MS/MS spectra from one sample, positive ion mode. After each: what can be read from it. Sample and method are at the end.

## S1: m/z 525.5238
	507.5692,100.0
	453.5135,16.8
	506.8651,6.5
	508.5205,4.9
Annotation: Likely inorganic or metal-containing ion. Confidence 0.80. Retention 65.8 min.

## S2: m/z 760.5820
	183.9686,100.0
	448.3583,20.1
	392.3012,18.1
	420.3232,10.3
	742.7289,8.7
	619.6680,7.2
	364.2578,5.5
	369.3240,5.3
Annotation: Ion formula probably C42H83NO8P+. This scan alone may not settle the call. Much of the strong signal is not assigned to this ion. Retention 65.5 min.

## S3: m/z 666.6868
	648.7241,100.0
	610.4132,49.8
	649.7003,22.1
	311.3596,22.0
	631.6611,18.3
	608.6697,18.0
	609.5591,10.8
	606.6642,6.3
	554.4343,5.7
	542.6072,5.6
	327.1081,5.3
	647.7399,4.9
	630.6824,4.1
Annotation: Likely inorganic or metal-containing ion. Confidence 0.65. Retention 65.6 min.

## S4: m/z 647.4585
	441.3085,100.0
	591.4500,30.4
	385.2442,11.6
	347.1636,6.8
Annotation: The ion is C42H64O3P+. This scan alone may not settle the call. Retention 65.5 min.

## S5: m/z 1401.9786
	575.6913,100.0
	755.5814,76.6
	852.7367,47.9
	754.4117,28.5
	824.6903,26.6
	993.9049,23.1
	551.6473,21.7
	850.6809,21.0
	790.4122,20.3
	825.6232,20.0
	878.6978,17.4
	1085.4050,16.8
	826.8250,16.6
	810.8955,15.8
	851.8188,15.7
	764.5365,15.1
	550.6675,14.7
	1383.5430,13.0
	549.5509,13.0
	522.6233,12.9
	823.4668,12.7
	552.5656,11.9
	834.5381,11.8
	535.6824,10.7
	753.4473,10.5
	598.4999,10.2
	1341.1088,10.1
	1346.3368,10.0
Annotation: Ion formula probably C77H143O17P2+. This ion alone may not settle the call. Much of the strong signal is not assigned to this ion. Retention 65.6 min.

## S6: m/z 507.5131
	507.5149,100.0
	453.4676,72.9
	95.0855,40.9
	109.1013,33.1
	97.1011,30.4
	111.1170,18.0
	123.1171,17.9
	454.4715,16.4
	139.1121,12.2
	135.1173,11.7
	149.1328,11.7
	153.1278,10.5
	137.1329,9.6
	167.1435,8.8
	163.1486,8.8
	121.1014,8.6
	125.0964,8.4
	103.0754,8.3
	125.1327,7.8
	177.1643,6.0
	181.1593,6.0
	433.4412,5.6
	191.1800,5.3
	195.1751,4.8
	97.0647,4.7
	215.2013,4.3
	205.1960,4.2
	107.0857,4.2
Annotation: Ion formula probably C34H67O2+. Confidence 0.52. Retention 65.8 min.
Assigned peaks: 507.5149: precursor; 453.4676: C30H61O2+ loss of C4H6; 433.4412: C30H57O+ loss of C4H10O; 215.2013: C13H27O2+; 205.1960: C15H25+; 195.1751: C13H23O+; 191.1800: C14H23+; 181.1593: C12H21O+; 177.1643: C13H21+; 167.1435: C11H19O+; 163.1486: C12H19+; 153.1278: C10H17O+; 149.1328: C11H17+; 139.1121: C9H15O+; 137.1329: C10H17+; 135.1173: C10H15+; 125.1327: C9H17+; 125.0964: C8H13O+; 123.1171: C9H15+; 121.1014: C9H13+; 111.1170: C8H15+; 109.1013: C8H13+; 107.0857: C8H11+; 103.0754: C5H11O2+; 97.1011: C7H13+; 97.0647: C6H9O+; 95.0855: C7H11+

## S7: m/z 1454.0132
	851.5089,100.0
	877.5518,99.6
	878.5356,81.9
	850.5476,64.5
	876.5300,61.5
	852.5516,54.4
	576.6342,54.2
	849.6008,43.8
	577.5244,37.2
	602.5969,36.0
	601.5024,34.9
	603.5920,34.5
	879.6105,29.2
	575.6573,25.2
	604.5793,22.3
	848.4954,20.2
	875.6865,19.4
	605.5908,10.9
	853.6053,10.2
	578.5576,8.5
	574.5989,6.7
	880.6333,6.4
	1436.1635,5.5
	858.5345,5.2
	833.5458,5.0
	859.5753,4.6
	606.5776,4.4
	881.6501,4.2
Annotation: Ion formula probably C81H147O17P2+. This ion alone may not settle the call. Much of the strong signal is not assigned to this ion. Retention 66.0 min.

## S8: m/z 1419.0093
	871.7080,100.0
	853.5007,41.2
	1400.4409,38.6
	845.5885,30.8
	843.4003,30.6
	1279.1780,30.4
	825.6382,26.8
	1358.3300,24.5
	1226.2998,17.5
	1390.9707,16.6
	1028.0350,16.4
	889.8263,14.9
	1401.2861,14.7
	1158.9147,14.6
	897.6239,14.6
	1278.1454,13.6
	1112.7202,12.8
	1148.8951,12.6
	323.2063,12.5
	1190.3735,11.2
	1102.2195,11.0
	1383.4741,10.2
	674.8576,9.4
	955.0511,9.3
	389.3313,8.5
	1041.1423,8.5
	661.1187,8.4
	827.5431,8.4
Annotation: Ion formula probably C77H146NO17P2+. This scan alone may not settle the call. Much of the strong signal is not assigned to this ion. Retention 65.6 min.

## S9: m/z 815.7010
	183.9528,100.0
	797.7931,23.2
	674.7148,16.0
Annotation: Ion formula probably C47H96N2O6P+. Much of the strong signal is not assigned to this ion. Retention 65.9 min.

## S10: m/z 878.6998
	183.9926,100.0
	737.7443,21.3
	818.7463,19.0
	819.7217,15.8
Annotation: Ion formula probably C52H97NO7P+. This scan alone may not settle the call. Confidence 0.70. Retention 65.4 min.
Assigned peaks: 737.7443: C51H95NO+•; 183.9926: C7H5O4P+•

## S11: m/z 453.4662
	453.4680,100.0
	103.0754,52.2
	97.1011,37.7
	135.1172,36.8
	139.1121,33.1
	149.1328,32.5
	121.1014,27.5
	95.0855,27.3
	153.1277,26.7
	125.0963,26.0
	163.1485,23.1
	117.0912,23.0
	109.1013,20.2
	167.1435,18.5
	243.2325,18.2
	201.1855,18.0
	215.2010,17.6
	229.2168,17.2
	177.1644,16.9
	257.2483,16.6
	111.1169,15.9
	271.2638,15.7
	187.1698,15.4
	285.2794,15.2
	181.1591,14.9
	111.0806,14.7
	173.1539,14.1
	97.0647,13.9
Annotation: Tentatively methyl nonacosanoate, CCCCCCCCCCCCCCCCCCCCCCCCCCCCC(=O)OC or a related isomer (C30H60O2, [M+H]+). Confidence 0.51. Retention 65.8 min.
Assigned peaks: 453.4680: precursor; 285.2794: C18H37O2+; 271.2638: C17H35O2+; 257.2483: C16H33O2+; 243.2325: C15H31O2+; 229.2168: C14H29O2+; 215.2010: C13H27O2+; 201.1855: C12H25O2+; 187.1698: C11H23O2+; 181.1591: C12H21O+; 177.1644: C13H21+; 173.1539: C10H21O2+; 167.1435: C11H19O+; 163.1485: C12H19+; 153.1277: C10H17O+; 149.1328: C11H17+; 139.1121: C9H15O+; 135.1172: C10H15+; 125.0963: C8H13O+; 121.1014: C9H13+; 117.0912: C6H13O2+; 111.1169: C8H15+; 111.0806: C7H11O+; 109.1013: C8H13+; 103.0754: C5H11O2+; 97.1011: C7H13+; 97.0647: C6H9O+; 95.0855: C7H11+
Possible structures for C30H60O2 [M+H]+ (probability): methyl nonacosanoate, CCCCCCCCCCCCCCCCCCCCCCCCCCCCC(=O)OC: 0.37; ethyl octacosanoate, CCCCCCCCCCCCCCCCCCCCCCCCCCCC(=O)OCC: 0.06; Octyl docosanoate, CCCCCCCCCCCCCCCCCCCCCC(=O)OCCCCCCCC: 0.04; other: 0.53

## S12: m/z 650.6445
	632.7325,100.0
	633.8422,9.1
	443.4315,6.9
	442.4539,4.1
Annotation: Likely inorganic or metal-containing ion. Confidence 0.65. Retention 65.6 min.

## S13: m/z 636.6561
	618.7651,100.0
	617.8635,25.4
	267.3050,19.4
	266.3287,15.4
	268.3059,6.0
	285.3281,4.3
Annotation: Likely inorganic or metal-containing ion. Confidence 0.80. Retention 65.9 min.

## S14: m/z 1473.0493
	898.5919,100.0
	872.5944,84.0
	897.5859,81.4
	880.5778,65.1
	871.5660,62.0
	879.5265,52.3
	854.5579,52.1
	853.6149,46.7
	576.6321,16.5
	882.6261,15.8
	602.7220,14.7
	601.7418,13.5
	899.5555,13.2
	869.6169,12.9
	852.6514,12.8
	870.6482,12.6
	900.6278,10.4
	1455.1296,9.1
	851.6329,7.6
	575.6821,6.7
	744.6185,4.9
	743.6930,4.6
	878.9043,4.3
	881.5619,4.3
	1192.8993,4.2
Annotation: Ion formula probably C81H152NO17P2+. This scan alone may not settle the call. Much of the strong signal is not assigned to this ion. Retention 66.0 min.

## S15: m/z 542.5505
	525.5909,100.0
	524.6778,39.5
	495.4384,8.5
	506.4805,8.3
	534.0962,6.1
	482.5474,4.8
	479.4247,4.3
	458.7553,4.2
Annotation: Ion formula probably C34H72NO3+. This scan alone may not settle the call. Much of the strong signal is not assigned to this ion. Retention 65.8 min.

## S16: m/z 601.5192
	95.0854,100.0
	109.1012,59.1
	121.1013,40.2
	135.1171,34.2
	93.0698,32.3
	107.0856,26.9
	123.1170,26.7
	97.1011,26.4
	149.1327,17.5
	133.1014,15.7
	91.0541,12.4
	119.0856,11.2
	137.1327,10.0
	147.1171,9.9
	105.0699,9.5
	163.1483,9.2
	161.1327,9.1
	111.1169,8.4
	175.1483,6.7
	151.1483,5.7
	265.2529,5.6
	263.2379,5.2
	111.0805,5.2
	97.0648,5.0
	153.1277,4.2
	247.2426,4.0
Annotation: Likely formula C39H70O5 ([M+H-H2O]+, ion C39H69O4+). Confidence 0.83. Retention 66.0 min.
Assigned peaks: 265.2529: C18H33O+; 263.2379: C18H31O+; 247.2426: C18H31+; 175.1483: C13H19+; 163.1483: C12H19+; 161.1327: C12H17+; 153.1277: C10H17O+; 151.1483: C11H19+; 149.1327: C11H17+; 147.1171: C11H15+; 137.1327: C10H17+; 135.1171: C10H15+; 133.1014: C10H13+; 123.1170: C9H15+; 121.1013: C9H13+; 119.0856: C9H11+; 111.1169: C8H15+; 111.0805: C7H11O+; 109.1012: C8H13+; 107.0856: C8H11+; 105.0699: C8H9+; 97.1011: C7H13+; 97.0648: C6H9O+; 95.0854: C7H11+; 93.0698: C7H9+; 91.0541: C7H7+

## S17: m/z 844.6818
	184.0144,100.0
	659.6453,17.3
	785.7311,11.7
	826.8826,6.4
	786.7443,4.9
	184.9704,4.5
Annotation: Ion formula probably C48H95NO8P+. This scan alone may not settle the call. Retention 65.5 min.

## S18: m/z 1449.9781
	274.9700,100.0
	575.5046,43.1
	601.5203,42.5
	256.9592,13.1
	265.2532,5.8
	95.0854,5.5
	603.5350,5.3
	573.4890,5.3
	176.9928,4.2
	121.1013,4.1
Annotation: Ion formula probably C79H144NaO17P2+. Confidence 0.64. Retention 65.8 min.
Assigned peaks: 274.9700: C3H10NaO9P2+; 265.2532: C18H33O+; 256.9592: C3H8NaO8P2+; 176.9928: C3H7NaO5P+; 121.1013: C9H13+; 95.0854: C7H11+

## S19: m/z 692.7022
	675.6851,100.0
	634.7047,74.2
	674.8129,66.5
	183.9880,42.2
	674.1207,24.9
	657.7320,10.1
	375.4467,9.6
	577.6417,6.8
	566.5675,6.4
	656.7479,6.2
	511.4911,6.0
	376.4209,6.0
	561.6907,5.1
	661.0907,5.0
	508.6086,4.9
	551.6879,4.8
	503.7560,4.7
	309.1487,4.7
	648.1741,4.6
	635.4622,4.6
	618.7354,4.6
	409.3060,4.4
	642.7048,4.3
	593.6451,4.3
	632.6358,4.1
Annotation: Likely inorganic or metal-containing ion. Confidence 0.65. Retention 65.6 min.

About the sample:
Organism: Homo sapiens
Mass spectrometer: LTQ Orbitrap Velos
Study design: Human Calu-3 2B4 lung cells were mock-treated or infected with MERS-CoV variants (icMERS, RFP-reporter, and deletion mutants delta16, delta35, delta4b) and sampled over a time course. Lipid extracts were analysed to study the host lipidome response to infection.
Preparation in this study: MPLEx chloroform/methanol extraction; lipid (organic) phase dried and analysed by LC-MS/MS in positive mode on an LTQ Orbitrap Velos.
Sample: material: Calu-3 2B4 cells; treatment: mock infection; method: lipidomics, positive mode; time: 12 hours
Dataset: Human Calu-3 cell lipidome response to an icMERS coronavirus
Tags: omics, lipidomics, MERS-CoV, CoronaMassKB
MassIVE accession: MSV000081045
